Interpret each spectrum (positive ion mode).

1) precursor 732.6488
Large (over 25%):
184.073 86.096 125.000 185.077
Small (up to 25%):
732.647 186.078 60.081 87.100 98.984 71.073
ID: Low-mass fragments fit 86.096 C5H12N+, 60.081 C3H10N+. No confident formula. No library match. tR 4.5 min.

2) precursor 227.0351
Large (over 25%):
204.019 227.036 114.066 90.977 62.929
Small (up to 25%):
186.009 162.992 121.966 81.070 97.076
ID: No confident formula. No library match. tR 4.8 min.

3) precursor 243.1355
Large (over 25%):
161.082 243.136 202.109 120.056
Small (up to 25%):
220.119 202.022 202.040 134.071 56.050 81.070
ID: Tentative composition C12H15N6+. This ion alone may not settle the call. tR 4.9 min.

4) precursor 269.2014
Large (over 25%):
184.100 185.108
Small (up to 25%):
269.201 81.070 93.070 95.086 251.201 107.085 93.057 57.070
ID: [M+H]+ of C18H24N2, probably 6PPD, CC(C)CC(C)Nc1ccc(Nc2ccccc2)cc1. Likely class: Organonitrogen compounds. tR 4.9 min.
Possible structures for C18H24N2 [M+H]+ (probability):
6PPD, CC(C)CC(C)Nc1ccc(Nc2ccccc2)cc1: 0.78
not listed: 0.22

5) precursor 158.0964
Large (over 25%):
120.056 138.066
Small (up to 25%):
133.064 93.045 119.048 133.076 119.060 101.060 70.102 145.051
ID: No confident formula. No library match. tR 5.0 min.

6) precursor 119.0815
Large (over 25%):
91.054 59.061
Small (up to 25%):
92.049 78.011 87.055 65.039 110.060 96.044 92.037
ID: Neutral losses: CH4O to 87.055, C2H4O2 to 59.061. Tentative composition C4H11N2O2+. tR 5.2 min.

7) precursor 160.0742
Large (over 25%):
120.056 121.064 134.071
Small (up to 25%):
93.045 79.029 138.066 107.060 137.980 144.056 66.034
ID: Low-mass fragments fit 144.056 C8H6N3+, 120.056 C6H6N3+, 93.045 C5H5N2+, 66.034 C4H4N+. No confident formula. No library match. tR 5.3 min.

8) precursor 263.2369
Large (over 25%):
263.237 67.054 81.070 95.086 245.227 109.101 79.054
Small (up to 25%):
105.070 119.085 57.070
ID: Neutral losses: H2O to 245.227. Ion formula C18H31O+; adduct and structure open. Likely class: Fatty Acyls. tR 5.4 min.

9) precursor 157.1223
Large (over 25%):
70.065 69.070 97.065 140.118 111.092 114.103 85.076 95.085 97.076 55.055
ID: Low-mass fragments fit 140.118 C7H14N3+, 114.103 C5H12N3+, 111.092 C6H11N2+, 97.065 C6H9O+, 69.070 C5H9+. No confident formula. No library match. tR 5.4 min.

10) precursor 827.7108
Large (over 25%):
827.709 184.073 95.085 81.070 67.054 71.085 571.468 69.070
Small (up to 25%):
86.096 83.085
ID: Low-mass fragments fit 95.085 C7H11+, 81.070 C6H9+, 71.085 C5H11+, 69.070 C5H9+, 67.054 C5H7+. No confident formula. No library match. tR 5.5 min.

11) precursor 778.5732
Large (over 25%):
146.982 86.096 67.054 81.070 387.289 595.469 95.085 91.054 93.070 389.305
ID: Tentative composition C45H81NO7P+. This scan alone may not settle the call. tR 5.5 min.

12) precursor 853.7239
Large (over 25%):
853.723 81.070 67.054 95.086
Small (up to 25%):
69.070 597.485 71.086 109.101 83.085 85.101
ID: Low-mass fragments fit 95.086 C7H11+, 81.070 C6H9+, 71.086 C5H11+, 69.070 C5H9+, 67.054 C5H7+. No confident formula. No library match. tR 5.6 min.

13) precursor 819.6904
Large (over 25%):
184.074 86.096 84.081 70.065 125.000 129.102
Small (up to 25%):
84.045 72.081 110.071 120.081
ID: Low-mass fragments fit 129.102 C6H13N2O+, 86.096 C5H12N+, 84.081 C5H10N+, 84.045 C4H6NO+, 70.065 C4H8N+. No confident formula. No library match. tR 5.7 min.

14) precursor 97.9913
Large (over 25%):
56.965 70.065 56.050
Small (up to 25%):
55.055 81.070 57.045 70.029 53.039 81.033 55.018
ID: No confident formula. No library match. tR 5.8 min.

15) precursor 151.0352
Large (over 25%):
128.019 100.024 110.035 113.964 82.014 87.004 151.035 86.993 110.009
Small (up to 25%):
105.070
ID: Reads as magnesium adduct ion (MgC5H7N2O2+). tR 5.8 min.

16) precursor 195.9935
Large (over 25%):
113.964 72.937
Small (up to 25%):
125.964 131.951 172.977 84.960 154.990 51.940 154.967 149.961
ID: Likely inorganic or metal-containing ion. tR 5.9 min.

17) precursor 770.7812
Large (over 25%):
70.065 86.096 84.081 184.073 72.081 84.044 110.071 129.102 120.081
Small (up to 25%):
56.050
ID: Low-mass fragments fit 86.096 C5H12N+, 84.081 C5H10N+, 84.044 C4H6NO+, 72.081 C4H10N+, 70.065 C4H8N+. No confident formula. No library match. tR 5.9 min.

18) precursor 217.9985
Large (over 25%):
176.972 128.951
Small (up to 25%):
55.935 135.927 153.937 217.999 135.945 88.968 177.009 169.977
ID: Likely inorganic or metal-containing ion. tR 5.9 min.

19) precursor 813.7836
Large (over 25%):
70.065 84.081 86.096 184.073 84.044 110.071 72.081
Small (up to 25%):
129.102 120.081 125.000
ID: Low-mass fragments fit 110.071 C5H8N3+, 86.096 C5H12N+, 84.081 C5H10N+, 84.044 C4H6NO+, 70.065 C4H8N+. No confident formula. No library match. tR 5.9 min.

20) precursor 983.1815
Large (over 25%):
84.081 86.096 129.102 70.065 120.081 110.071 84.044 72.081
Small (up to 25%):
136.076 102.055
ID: Low-mass fragments fit 129.102 C6H13N2O+, 120.081 C8H10N+, 86.096 C5H12N+, 84.081 C5H10N+, 70.065 C4H8N+. No confident formula. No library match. tR 6.1 min.

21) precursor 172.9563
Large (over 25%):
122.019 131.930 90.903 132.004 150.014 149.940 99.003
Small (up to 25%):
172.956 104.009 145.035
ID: Likely inorganic or metal-containing ion. This scan alone may not settle the call. tR 6.1 min.

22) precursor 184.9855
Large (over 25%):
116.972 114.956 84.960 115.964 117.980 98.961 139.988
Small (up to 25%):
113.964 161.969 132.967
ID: Likely inorganic or metal-containing ion. tR 6.2 min.

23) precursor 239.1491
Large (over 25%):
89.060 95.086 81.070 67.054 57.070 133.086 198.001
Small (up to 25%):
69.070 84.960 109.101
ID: Tentative composition C10H23O6+. tR 6.4 min.

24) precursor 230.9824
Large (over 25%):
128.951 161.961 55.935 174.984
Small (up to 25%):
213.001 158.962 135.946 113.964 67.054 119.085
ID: Likely inorganic or metal-containing ion. tR 7.3 min.

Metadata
Mass spectrometer: Q Exactive
Preparation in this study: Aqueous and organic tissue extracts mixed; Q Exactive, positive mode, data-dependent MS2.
Method: Q Exactive, positive mode, ddMS2
Run type: pooled QC
Dataset: Mice GIMap Oesophagus Positive
